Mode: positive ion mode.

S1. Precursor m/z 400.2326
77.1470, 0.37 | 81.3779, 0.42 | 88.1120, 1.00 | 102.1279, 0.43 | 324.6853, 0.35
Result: Ion formula probably C20H34NO7+. The spectrum may be mixed. Eluted at 1624 s. Energy setting: 30.
Peak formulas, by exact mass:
88.1120 = C5H14N+
102.1279 = C6H16N+
Possible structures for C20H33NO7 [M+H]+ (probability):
0.37 candoxatrilat, COCCOCC(CC1(C(=O)NC2CCC(C(=O)O)CC2)CCCC1)C(=O)O
0.63 other

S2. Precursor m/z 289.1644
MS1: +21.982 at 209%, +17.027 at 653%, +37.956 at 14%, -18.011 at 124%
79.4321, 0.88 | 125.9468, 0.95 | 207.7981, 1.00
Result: Ion formula probably C14H25O6+. This ion alone may not settle the call. Some main peaks are unassigned, so the spectrum may be mixed. Eluted at 1624 s. Energy setting: 30.

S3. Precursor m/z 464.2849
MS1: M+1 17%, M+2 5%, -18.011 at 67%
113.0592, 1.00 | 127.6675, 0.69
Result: Likely formula C22H38O9 ([M+NH4]+, ion C22H42NO9+). A better scan would help confirm this. Eluted at 1625 s. Energy setting: 30.
Peak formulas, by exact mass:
113.0592 = C6H9O2+

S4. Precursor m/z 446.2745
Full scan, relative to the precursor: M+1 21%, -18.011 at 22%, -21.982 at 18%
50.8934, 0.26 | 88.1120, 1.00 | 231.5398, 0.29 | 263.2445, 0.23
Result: Ion formula probably C22H40NO8+. This ion alone may not settle the call. Eluted at 1625 s. Energy setting: 30.
Peak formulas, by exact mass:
88.1120 = C5H14N+

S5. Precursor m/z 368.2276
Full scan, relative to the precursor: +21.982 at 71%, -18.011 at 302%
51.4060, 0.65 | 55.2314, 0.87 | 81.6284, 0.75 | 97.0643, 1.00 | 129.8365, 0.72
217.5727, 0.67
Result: Ion formula probably C16H34NO8+. This ion alone may not settle the call. Some main peaks are unassigned, so the spectrum may be mixed. Eluted at 1625 s. Energy setting: 30.

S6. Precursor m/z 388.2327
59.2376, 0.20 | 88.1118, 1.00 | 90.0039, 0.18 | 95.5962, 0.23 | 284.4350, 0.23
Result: Ion formula probably C19H34NO7+. A better scan would help confirm this. The spectrum may be mixed. Eluted at 1625 s. Energy setting: 30.
Peak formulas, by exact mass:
88.1118 = C5H14N+

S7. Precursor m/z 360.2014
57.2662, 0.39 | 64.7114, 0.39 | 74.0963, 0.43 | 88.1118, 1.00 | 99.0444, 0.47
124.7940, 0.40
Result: Ion formula probably C17H30NO7+. The spectrum may be mixed. Eluted at 1625 s. Energy setting: 30.
Peak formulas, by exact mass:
74.0963 = C4H12N+
88.1118 = C5H14N+
99.0444 = C5H7O2+

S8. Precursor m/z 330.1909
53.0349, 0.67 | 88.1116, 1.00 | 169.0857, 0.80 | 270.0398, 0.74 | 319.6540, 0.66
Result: Ion formula probably C16H28NO6+. Some main peaks are unassigned, so the spectrum may be mixed. The spectrum may be mixed. Eluted at 1625 s. Energy setting: 30.

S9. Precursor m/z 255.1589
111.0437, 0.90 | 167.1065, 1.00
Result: Ion formula probably C14H23O4+. The spectrum may be mixed. Eluted at 1625 s. Energy setting: 30.
Peak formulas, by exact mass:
111.0437 = C6H7O2+ (loss of C8H16O2)
167.1065 = C10H15O2+ (loss of C4H8O2)

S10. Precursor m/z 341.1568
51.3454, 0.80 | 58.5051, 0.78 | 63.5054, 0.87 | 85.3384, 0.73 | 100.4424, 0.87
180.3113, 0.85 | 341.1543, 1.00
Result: Ion formula C15H26NaO7+; adduct and structure open. This ion alone may not settle the call. Some main peaks are unassigned, so the spectrum may be mixed. The spectrum may be mixed. Eluted at 1625 s. Energy setting: 30.

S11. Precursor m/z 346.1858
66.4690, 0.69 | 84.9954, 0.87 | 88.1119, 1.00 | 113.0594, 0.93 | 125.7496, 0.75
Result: Ion formula probably C16H28NO7+. A better scan would help confirm this. Some main peaks are unassigned, so the spectrum may be mixed. The spectrum may be mixed. Eluted at 1625 s. Energy setting: 30.

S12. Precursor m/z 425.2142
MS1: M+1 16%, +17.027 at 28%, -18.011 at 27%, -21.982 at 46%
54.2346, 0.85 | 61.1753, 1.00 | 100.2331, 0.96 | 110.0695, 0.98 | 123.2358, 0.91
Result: Ion formula probably C20H34NaO8+. This ion alone may not settle the call. Some main peaks are unassigned, so the spectrum may be mixed. Eluted at 1625 s. Energy setting: 30.

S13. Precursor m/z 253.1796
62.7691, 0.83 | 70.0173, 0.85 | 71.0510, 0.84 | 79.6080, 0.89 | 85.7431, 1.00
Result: Ion formula C15H25O3+; adduct and structure open. A better scan would help confirm this. Some main peaks are unassigned, so the spectrum may be mixed. The spectrum may be mixed. Eluted at 1626 s. Energy setting: 30.

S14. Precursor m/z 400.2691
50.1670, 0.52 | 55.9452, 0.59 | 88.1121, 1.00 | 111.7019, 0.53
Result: Ion formula C21H38NO6+; adduct and structure open. A better scan would help confirm this. Some main peaks are unassigned, so the spectrum may be mixed. The spectrum may be mixed. Eluted at 1626 s. Energy setting: 30.

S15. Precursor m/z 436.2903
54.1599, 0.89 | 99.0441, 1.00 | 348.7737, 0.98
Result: Ion formula probably C21H42NO8+. This ion alone may not settle the call. Some main peaks are unassigned, so the spectrum may be mixed. The spectrum may be mixed. Eluted at 1626 s. Energy setting: 30.

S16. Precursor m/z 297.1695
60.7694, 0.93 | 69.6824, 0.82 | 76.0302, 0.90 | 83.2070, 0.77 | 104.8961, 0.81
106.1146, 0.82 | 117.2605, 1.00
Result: Ion formula probably C16H25O5+. This ion alone may not settle the call. Some main peaks are unassigned, so the spectrum may be mixed. The spectrum may be mixed. Eluted at 1626 s. Energy setting: 30.

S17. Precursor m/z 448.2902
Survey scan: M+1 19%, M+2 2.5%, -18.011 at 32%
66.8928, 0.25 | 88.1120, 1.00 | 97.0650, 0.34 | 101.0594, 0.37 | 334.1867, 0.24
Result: Ion formula probably C22H42NO8+. This ion alone may not settle the call. Eluted at 1626 s. Energy setting: 30.
Peak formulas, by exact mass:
88.1120 = C5H14N+
97.0650 = C6H9O+
101.0594 = C5H9O2+

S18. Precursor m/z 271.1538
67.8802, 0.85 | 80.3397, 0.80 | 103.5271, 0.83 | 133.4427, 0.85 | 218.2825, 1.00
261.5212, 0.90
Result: Ion formula probably C14H23O5+. This ion alone may not settle the call. Some main peaks are unassigned, so the spectrum may be mixed. The spectrum may be mixed. Eluted at 1627 s. Energy setting: 30.

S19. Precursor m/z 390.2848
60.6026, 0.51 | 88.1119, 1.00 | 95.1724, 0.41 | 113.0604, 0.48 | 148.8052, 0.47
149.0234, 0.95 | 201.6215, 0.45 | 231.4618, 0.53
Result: Ion formula probably C20H40NO6+. A better scan would help confirm this. The spectrum may be mixed. Eluted at 1627 s. Energy setting: 30.
Peak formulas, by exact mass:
88.1119 = C5H14N+
113.0604 = C6H9O2+
149.0234 = C8H5O3+

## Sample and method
Sample origin: Caenorhabditis elegans
Instrument: Thermo Orbitrap ID-X Tribrid
Genotype: wild type
Material: whole worms (day 1 adults)
Method: positive mode lipidomics, C18
Medium: NGM plates with OP50, 51 mM NaCl
Time: day 1 adult
This injection: sample source: C.Elegans tissue
Study: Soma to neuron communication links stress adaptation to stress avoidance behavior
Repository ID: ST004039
